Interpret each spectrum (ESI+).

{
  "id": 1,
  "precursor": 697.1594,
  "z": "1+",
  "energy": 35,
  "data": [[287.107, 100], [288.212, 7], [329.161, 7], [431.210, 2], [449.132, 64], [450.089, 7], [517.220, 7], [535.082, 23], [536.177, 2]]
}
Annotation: C30H33O19+; most likely C30H33O19 as [M]+. No structure assigned. This scan alone may not settle the call. Estimated probability 0.80. tR 37.5 min.
Peak assignments: m/z 329.161 C16H25O7+ | m/z 287.107 C20H15O2+

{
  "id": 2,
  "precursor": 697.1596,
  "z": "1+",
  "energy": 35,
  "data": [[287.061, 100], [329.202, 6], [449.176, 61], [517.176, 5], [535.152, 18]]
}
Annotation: C30H33O19+; most likely C30H33O19 as [M]+. No structure assigned. Estimated probability 0.84. tR 37.8 min.
Peak assignments: m/z 287.061 C8H15O11+

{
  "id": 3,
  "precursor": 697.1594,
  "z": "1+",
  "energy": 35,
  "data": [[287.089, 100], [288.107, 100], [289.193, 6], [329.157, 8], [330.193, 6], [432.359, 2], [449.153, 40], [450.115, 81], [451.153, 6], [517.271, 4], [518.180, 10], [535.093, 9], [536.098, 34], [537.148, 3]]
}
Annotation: Best ion formula, uncertain: C30H33O19+. This scan alone may not settle the call. tR 37.5 min.

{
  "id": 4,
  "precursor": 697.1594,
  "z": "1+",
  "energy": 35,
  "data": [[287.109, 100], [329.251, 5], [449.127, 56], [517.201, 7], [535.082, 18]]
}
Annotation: Best ion formula, uncertain: C30H33O19+. This scan alone may not settle the call. tR 37.6 min.

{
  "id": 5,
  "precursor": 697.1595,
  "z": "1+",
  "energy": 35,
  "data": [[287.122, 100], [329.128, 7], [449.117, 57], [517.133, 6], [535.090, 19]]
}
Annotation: Best ion formula, uncertain: C30H33O19+. This scan alone may not settle the call. Some main peaks are unassigned, so the spectrum may be mixed. tR 37.7 min.

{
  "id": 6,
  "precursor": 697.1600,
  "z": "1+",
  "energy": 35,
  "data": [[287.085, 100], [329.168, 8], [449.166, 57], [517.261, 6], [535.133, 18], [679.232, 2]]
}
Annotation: C30H33O19+; most likely C30H33O19 as [M]+. No structure assigned. Likely class: Flavonoids. This scan alone may not settle the call. Estimated probability 0.80. tR 37.9 min.

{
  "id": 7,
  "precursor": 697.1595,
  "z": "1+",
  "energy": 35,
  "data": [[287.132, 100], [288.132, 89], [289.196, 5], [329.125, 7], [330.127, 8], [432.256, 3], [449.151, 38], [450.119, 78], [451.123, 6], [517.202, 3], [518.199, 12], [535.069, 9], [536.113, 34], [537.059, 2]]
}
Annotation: Best ion formula, uncertain: C30H33O19+. This scan alone may not settle the call. tR 37.7 min.

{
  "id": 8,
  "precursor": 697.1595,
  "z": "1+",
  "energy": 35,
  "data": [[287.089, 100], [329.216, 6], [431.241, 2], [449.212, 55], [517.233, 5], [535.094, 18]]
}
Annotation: Best ion formula, uncertain: C30H33O19+. This scan alone may not settle the call. tR 37.7 min.

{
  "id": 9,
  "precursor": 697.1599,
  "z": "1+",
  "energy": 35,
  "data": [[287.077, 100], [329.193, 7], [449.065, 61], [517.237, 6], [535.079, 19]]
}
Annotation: C30H33O19+; most likely C30H33O19 as [M]+. No structure assigned. Likely class: Flavonoids. This scan alone may not settle the call. Estimated probability 0.80. tR 37.8 min.
Peak assignments: m/z 287.077 C12H15O8+

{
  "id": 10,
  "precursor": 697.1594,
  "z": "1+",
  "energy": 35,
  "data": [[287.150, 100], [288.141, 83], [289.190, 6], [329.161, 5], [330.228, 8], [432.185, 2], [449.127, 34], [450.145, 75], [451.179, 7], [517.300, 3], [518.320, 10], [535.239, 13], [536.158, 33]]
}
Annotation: C30H33O19+; most likely C30H33O19 as [M]+. No structure assigned. Likely class: Flavonoids. This scan alone may not settle the call. Estimated probability 0.80. tR 37.6 min.
Peak assignments: m/z 449.127 C18H25O13+ | m/z 329.161 C16H25O7+ | m/z 287.150 C14H23O6+

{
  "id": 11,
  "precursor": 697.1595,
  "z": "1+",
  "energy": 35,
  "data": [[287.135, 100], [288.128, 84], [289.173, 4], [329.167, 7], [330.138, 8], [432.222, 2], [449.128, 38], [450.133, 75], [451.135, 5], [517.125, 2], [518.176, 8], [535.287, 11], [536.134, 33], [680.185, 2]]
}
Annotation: Best ion formula, uncertain: C30H33O19+. This scan alone may not settle the call. tR 37.6 min.

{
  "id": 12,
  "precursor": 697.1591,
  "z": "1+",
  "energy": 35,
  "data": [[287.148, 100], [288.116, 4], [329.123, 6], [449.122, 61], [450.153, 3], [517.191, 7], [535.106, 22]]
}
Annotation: C30H33O19+; most likely C30H33O19 as [M]+. No structure assigned. Likely class: Flavonoids. This scan alone may not settle the call. Estimated probability 0.80. tR 37.5 min.
Peak assignments: m/z 535.106 C24H23O14+ | m/z 449.122 C25H21O8+ | m/z 329.123 C15H21O8+ | m/z 287.148 C14H23O6+

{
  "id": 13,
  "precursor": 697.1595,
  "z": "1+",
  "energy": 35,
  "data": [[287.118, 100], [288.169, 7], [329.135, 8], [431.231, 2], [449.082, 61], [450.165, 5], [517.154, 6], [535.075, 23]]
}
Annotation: Best ion formula, uncertain: C30H33O19+. This scan alone may not settle the call. Some main peaks are unassigned, so the spectrum may be mixed. tR 37.7 min.

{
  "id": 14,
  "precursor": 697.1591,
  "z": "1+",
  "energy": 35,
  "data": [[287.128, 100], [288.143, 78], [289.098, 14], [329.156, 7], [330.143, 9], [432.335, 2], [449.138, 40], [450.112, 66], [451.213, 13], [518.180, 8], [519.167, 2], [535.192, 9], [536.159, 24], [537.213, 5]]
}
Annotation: C30H33O19+; most likely C30H33O19 as [M]+. No structure assigned. This scan alone may not settle the call. Estimated probability 0.80. tR 37.6 min.
Peak assignments: m/z 450.112 C28H18O6+• | m/z 449.138 C29H21O5+ | m/z 287.128 C17H19O4+

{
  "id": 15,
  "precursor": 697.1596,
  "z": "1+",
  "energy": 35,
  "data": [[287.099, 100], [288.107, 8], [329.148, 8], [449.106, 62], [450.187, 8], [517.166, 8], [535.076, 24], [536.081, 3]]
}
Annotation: Best ion formula, uncertain: C30H33O19+. This scan alone may not settle the call. tR 37.7 min.

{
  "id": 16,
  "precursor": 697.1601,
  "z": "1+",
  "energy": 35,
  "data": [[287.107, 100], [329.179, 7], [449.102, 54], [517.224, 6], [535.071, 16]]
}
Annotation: C30H33O19+; most likely C30H33O19 as [M]+. No structure assigned. This scan alone may not settle the call. Estimated probability 0.80. tR 37.8 min.
Peak assignments: m/z 535.071 C23H19O15+ | m/z 287.107 C20H15O2+

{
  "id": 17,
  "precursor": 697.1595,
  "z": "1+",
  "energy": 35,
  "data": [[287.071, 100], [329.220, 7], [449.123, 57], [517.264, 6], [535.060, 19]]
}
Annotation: C30H33O19+; most likely C30H33O19 as [M]+. No structure assigned. Likely class: Flavonoids. This scan alone may not settle the call. Estimated probability 0.80. tR 37.7 min.
Peak assignments: m/z 449.123 C25H21O8+ | m/z 287.071 C19H11O3+

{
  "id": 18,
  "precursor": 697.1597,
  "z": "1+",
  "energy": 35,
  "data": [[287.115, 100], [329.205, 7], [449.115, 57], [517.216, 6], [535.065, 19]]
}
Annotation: Best ion formula, uncertain: C30H33O19+. This scan alone may not settle the call. tR 37.8 min.

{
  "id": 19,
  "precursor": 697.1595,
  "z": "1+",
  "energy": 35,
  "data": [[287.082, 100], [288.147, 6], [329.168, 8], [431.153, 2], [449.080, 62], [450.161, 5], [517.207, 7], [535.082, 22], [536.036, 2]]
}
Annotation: Best ion formula, uncertain: C30H33O19+. This scan alone may not settle the call. Some main peaks are unassigned, so the spectrum may be mixed. tR 37.7 min.

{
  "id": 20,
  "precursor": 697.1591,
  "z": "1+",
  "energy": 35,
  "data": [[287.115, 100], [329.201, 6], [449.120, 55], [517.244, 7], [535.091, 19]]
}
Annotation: Best ion formula, uncertain: C30H33O19+. This scan alone may not settle the call. tR 37.5 min.

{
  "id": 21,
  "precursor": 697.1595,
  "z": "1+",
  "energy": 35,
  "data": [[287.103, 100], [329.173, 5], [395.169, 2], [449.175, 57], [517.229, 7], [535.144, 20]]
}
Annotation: Best ion formula, uncertain: C30H33O19+. This scan alone may not settle the call. Some main peaks are unassigned, so the spectrum may be mixed. tR 37.6 min.

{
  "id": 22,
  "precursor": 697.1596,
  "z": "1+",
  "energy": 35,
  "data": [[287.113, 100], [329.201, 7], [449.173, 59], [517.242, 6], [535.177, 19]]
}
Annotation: C30H33O19+; most likely C30H33O19 as [M]+. No structure assigned. Likely class: Flavonoids. This scan alone may not settle the call. Estimated probability 0.80. tR 37.7 min.
Peak assignments: m/z 287.113 C13H19O7+

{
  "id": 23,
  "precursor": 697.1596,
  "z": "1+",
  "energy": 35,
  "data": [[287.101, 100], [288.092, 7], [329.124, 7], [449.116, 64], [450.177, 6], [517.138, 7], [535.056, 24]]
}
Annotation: Best ion formula, uncertain: C30H33O19+. This scan alone may not settle the call. Some main peaks are unassigned, so the spectrum may be mixed. tR 37.8 min.

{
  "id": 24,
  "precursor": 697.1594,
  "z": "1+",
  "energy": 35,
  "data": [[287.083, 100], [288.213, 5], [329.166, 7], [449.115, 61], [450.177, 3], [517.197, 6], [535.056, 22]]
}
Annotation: Best ion formula, uncertain: C30H33O19+. This scan alone may not settle the call. tR 37.6 min.

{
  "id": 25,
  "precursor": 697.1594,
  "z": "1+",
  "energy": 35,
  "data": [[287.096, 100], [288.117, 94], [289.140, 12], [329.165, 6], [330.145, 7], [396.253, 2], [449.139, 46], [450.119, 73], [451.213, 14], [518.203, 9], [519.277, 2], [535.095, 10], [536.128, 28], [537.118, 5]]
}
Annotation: Best ion formula, uncertain: C30H33O19+. This scan alone may not settle the call. tR 37.6 min.

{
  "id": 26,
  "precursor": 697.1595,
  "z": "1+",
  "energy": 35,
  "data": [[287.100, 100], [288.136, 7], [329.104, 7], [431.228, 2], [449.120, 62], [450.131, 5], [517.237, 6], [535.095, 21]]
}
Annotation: Best ion formula, uncertain: C30H33O19+. This scan alone may not settle the call. Some main peaks are unassigned, so the spectrum may be mixed. tR 37.7 min.

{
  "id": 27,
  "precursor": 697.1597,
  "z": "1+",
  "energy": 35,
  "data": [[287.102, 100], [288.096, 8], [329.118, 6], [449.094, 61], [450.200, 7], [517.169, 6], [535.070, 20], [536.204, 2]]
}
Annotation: Best ion formula, uncertain: C30H33O19+. This scan alone may not settle the call. Some main peaks are unassigned, so the spectrum may be mixed. tR 37.8 min.

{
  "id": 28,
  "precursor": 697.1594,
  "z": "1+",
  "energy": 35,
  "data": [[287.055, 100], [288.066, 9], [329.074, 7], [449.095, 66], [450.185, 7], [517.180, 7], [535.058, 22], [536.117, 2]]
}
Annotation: Best ion formula, uncertain: C30H33O19+. Estimated probability 0.69. tR 37.6 min.
Candidates for C30H33O19 [M]+, with the chance of each: Cyanidin 3-O-(6''-malonyl-3''-glucosyl-glucoside), O=C(O)CC(=O)OCC1OC(Oc2cc3c(O)cc(O)cc3[o+]c2-c2ccc(O)c(O)c2)C(O)C(OC2OC(CO)C(O)C(O)C2O)C1O 0.34 | other 0.66
Peak assignments: m/z 535.058 C19H19O18+ | m/z 449.095 C17H21O14+ | m/z 287.055 C15H11O6+

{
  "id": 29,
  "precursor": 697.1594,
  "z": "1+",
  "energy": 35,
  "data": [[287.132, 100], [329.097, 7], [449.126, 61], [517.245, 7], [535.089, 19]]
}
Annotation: Best ion formula, uncertain: C30H33O19+. This scan alone may not settle the call. tR 37.6 min.

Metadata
Listed for the study as a whole: Petroselinum crispum, blank sample
Mass spectrometer: LTQ-FT (Thermo Fisher Scientific)
This injection: cultivar: Paramount; organism: Petroselinum crispum; tissue: shoot; treatment: cultivation shelf grown, 15N labeled
Data set: LC-MS analysis of parsley
